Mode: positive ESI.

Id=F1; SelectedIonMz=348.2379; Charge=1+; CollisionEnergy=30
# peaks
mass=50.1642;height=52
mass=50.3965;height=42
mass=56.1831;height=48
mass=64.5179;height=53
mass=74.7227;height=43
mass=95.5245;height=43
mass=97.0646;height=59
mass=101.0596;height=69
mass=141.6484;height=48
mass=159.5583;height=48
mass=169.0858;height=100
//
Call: Assigned ions: 169.0858 C9H13O3+, 101.0596 C5H9O2+, 97.0646 C6H9O+. Ion formula probably C17H34NO6+. Some main peaks are unassigned, so the spectrum may be mixed. The spectrum may be mixed. Elutes at 3.4 min.

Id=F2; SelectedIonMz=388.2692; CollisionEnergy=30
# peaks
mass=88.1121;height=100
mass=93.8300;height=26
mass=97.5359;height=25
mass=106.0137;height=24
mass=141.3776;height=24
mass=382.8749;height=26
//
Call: Peaks explained: 106.0137 C2H4NO4+, 88.1121 C5H14N+. Ion formula probably C20H38NO6+. Estimated probability 0.62. The spectrum may be mixed. Elutes at 3.4 min.

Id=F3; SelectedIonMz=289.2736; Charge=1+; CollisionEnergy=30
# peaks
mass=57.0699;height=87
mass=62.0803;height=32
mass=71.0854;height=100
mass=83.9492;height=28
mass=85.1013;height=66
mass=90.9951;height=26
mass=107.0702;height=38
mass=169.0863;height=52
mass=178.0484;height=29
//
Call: Assigned ions: 71.0854 C5H11+, 57.0699 C4H9+. Ion C17H37O3+, likely [M+H]+ of C17H36O3; structure open. Estimated probability 0.72. Elutes at 3.4 min.

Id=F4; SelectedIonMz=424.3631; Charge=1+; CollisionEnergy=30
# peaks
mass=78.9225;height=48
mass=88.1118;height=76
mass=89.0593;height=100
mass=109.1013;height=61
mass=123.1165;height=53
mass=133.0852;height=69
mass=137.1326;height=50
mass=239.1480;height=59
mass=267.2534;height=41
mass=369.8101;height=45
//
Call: Fragment formulas: 239.1480 C10H23O6+, 109.1013 C8H13+. Ion formula probably C22H50NO6+. Estimated probability 0.75. The spectrum may be mixed. Elutes at 3.4 min.

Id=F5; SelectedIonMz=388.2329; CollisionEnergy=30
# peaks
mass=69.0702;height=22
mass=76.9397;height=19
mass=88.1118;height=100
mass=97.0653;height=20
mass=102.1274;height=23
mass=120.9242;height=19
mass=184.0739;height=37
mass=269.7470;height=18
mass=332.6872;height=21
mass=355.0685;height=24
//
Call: Fragments with one fitting formula: 102.1274 C6H16N+, 88.1118 C5H14N+, 69.0702 C5H9+. No formula scored well. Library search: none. The spectrum may be mixed. Elutes at 3.5 min.

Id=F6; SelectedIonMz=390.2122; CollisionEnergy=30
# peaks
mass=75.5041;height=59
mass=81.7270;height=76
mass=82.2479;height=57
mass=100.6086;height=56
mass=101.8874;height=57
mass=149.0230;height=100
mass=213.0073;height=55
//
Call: Ion formula probably C18H32NO8+. This scan alone may not settle the call. Some main peaks are unassigned, so the spectrum may be mixed. The spectrum may be mixed. Elutes at 3.5 min.

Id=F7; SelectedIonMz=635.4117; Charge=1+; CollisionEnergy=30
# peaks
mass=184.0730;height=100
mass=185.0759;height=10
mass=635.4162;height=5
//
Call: Tentatively the lipid PS 26:0 (C32H62NO10P, [M+H-H2O]+). What was isolated is the M+1 isotope of that ion. Estimated probability 0.67. Elutes at 3.5 min.

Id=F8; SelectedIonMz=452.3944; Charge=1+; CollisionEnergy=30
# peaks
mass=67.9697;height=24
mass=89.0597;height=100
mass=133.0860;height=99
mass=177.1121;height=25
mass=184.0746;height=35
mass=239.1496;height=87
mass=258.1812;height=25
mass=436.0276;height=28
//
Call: Fragments with one fitting formula: 133.0860 C6H13O3+, 89.0597 C4H9O2+. Often a marker: 133.0860 (polyethylene glycol unit), 89.0597 (polyethylene glycol unit); isomers are possible. No formula scored well. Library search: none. The spectrum may be mixed. Elutes at 3.5 min.

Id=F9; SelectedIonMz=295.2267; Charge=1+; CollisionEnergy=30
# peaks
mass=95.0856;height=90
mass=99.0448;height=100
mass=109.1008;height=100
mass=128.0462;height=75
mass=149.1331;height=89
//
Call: Assigned ions: 149.1331 C11H17+, 109.1008 C8H13+, 99.0448 C5H7O2+, 95.0856 C7H11+. Ion formula probably C18H31O3+. Estimated probability 0.54. The spectrum may be mixed. Elutes at 3.5 min.
Chance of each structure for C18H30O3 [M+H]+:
- colneleic acid, CCCCCC=CC=COC=CCCCCCCC(=O)O: 14%
- something else: 86%

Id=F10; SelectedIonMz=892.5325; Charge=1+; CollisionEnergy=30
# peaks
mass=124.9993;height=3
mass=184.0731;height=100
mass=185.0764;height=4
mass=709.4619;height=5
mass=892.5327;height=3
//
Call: Ion formula probably C46H80NNaO12P+. Another ion of the same compound would help confirm this. Estimated probability 0.69. Elutes at 3.6 min.

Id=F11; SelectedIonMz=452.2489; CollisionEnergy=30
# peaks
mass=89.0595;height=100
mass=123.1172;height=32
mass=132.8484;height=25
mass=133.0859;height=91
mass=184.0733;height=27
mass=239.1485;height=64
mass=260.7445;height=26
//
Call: Fragments with one fitting formula: 133.0859 C6H13O3+, 89.0595 C4H9O2+. Often a marker: 133.0859 (polyethylene glycol unit), 89.0595 (polyethylene glycol unit); isomers are possible. Candidate ion formulas, none certain: C20H38NO10+, score 0.38. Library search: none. The spectrum may be mixed. Elutes at 3.6 min.

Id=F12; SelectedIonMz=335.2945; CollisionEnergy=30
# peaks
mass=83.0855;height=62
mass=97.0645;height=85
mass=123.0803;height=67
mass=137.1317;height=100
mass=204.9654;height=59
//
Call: Fragments: 137.1317 C10H17+, 123.0803 C8H11O+, 97.0645 C6H9O+, 83.0855 C6H11+. Ion formula probably C22H39O2+. Estimated probability 0.64. The spectrum may be mixed. Elutes at 3.6 min.

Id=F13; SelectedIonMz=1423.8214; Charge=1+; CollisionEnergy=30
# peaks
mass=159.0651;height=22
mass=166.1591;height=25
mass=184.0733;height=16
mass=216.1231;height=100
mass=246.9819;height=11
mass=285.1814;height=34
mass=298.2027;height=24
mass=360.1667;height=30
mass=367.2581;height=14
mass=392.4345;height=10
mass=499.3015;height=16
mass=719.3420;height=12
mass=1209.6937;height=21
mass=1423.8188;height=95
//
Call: Fragments with one fitting formula: 166.1591 C11H20N+, 159.0651 C7H11O4+. No formula scored well. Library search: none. Elutes at 3.6 min.

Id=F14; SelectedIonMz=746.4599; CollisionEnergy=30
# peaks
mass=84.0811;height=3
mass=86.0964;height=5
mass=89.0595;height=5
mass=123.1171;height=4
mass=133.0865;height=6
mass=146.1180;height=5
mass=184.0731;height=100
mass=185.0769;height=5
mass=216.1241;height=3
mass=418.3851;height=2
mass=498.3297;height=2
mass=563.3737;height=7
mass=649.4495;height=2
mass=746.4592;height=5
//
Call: Fragments with one fitting formula: 89.0595 C4H9O2+, 86.0964 C5H12N+. No formula scored well. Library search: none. The spectrum may be mixed. Elutes at 3.6 min.

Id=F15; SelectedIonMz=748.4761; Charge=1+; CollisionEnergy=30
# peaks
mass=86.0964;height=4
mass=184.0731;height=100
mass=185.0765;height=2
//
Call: Fragment formulas: 184.0731 C5H15NO4P+, 86.0964 C5H12N+. Tentatively the lipid PC 30:3;O3 (C38H70NO11P, [M+H]+). Estimated probability 0.60. Elutes at 3.6 min.

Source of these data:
Acquired on: Thermo Orbitrap ID-X Tribrid
Method: positive mode lipidomics, C18
Run type: pooled QC
Run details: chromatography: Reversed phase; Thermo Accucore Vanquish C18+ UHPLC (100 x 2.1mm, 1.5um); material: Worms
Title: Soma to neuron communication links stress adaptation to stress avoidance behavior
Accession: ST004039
